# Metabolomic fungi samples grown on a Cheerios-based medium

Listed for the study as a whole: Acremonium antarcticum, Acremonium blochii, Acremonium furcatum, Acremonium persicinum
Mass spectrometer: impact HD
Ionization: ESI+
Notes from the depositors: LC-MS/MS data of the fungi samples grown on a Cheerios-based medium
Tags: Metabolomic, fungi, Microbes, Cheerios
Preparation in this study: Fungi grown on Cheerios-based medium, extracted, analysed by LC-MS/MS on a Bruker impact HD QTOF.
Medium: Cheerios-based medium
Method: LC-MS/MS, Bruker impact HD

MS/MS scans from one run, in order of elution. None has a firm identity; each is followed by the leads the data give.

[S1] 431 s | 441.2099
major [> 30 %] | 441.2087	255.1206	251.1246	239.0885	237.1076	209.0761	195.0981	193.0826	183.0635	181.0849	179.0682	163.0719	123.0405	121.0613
Ion C20H34NaO9+, likely [M+Na]+ of C20H34O9; structure open. This scan alone may not settle the call. Confidence 0.80.
Fragment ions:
- 121.0613 C6H10NaO+
- 163.0719 C8H12NaO2+
- 179.0682 C8H12NaO3+
- 181.0849 C10H13O3+
- 193.0826 C9H14NaO3+
- 195.0981 C9H16NaO3+
- 237.1076 C11H18NaO4+
- 239.0885 C10H16NaO5+
- 251.1246 C12H20NaO4+
- 441.2087 C20H34NaO9+ (precursor)

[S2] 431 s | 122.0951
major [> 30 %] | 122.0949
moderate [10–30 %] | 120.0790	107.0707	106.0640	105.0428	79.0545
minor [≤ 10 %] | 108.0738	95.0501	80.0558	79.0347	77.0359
Neutral losses: C2H7N to 77.0359. Low-mass fragments fit 79.0545 C6H7+.

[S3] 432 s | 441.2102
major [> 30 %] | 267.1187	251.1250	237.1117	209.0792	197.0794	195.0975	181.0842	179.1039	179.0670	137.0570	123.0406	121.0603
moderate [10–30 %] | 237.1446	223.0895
Ion C20H34NaO9+, likely [M+Na]+ of C20H34O9; structure open. This scan alone may not settle the call. Confidence 0.81.
Fragment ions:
- 137.0570 C6H10NaO2+
- 179.0670 C8H12NaO3+
- 179.1039 C9H16NaO2+
- 195.0975 C9H16NaO3+
- 237.1117 C13H17O4+
- 237.1446 C12H22NaO3+
- 251.1250 C12H20NaO4+
- 267.1187 C12H20NaO5+

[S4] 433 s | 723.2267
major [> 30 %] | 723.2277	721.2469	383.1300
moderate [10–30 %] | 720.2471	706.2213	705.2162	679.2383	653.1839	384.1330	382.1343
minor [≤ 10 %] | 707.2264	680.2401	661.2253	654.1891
Neutral losses: H2O to 705.2162, CO2 to 679.2383.

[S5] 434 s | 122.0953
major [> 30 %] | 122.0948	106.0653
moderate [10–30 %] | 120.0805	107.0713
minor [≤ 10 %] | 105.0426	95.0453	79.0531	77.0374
Ion C8H12N+, likely [M+H]+ of C8H11N; structure open.

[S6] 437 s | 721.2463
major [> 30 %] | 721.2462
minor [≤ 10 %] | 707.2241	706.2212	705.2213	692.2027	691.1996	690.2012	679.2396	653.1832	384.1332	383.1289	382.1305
Neutral losses: CH5N to 690.2012, C5H8 to 653.1832.

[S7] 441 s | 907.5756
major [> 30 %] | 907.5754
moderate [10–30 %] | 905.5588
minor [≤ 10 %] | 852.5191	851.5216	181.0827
Best ion formula, uncertain: C48H84NaO14+. This scan alone may not settle the call.

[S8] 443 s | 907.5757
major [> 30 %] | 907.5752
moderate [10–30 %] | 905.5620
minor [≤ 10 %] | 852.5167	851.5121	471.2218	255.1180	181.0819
Best ion formula, uncertain: C48H84NaO14+. This scan alone may not settle the call.
